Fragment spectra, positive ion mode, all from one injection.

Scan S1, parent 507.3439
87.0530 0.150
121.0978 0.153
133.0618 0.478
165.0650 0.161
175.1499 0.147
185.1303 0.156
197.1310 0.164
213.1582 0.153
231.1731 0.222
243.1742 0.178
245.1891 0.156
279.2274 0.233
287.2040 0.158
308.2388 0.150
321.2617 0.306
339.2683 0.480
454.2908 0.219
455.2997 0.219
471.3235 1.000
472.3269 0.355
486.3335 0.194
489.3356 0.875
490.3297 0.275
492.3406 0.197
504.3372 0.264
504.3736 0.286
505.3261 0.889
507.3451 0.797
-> No annotation. Retention 262 s.

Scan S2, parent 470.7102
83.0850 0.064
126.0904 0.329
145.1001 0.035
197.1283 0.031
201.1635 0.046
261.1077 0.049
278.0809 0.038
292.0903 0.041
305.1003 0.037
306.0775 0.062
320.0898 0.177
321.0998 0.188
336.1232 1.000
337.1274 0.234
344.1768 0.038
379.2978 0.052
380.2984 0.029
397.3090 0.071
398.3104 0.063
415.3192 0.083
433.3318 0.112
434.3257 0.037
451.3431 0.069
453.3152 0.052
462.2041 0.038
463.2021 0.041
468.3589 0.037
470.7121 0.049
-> By mass alone: 126.0904 C7H12NO+, 83.0850 C6H11+. Retention 259 s.

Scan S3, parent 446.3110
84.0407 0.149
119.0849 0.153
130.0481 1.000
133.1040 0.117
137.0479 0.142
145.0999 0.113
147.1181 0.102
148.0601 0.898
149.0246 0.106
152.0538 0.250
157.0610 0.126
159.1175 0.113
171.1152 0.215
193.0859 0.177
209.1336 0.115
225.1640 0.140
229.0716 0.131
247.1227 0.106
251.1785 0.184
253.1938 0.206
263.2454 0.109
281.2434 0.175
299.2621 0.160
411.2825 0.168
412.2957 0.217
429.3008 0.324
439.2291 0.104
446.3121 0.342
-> By mass alone: 145.0999 C11H13+, 119.0849 C9H11+. Retention 268 s.

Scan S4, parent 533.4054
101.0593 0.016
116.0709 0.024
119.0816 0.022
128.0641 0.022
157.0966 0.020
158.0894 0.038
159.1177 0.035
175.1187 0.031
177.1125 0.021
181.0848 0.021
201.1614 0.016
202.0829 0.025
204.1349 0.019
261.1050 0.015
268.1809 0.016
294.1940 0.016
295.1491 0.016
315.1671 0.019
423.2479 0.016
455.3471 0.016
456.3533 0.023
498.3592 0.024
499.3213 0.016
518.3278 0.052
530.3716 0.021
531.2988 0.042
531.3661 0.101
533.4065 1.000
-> By mass alone: 157.0966 C7H13N2O2+, 101.0593 C5H9O2+. Retention 273 s.

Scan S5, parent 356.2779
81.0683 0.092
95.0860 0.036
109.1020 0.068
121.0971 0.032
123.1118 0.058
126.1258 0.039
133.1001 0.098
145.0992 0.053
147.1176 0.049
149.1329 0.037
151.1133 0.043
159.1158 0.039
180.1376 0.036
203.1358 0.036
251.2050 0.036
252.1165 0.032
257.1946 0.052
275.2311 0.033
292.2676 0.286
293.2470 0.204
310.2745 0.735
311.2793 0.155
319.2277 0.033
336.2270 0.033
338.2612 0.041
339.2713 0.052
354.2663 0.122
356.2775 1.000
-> Ion formula C20H38NO4+; adduct and structure open. A better scan would help confirm this. Retention 257 s.

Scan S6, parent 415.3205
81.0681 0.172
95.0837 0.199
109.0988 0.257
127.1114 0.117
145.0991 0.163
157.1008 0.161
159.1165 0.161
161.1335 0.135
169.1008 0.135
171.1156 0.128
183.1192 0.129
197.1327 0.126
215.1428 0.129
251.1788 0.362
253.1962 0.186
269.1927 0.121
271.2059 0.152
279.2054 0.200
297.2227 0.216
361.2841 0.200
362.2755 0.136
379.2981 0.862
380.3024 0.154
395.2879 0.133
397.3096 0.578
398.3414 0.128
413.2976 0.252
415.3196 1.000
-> Ion formula C27H43O3+; adduct and structure open. Retention 261 s.

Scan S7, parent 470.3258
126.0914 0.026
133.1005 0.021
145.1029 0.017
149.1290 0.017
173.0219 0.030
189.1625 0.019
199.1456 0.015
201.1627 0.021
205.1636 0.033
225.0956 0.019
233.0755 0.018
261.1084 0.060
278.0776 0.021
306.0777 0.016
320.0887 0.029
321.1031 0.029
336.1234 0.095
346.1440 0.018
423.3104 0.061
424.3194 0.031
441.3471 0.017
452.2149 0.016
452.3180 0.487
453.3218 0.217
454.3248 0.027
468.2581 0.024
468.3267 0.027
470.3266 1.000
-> Best ion formula, uncertain: C29H44NO4+. Retention 262 s.

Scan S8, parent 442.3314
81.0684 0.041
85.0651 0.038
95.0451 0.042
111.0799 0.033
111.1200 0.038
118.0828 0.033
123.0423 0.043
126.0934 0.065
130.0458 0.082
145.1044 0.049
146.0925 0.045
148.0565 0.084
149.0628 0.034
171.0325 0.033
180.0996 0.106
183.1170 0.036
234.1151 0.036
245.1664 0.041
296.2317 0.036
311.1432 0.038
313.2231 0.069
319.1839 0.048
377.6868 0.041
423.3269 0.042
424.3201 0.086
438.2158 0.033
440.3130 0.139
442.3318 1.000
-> Best ion formula, uncertain: C28H44NO3+. Retention 257 s.

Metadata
Organism: Homo sapiens
Instrument: maXis
Sample metadata: material: feces
Project: Danone fermentation study
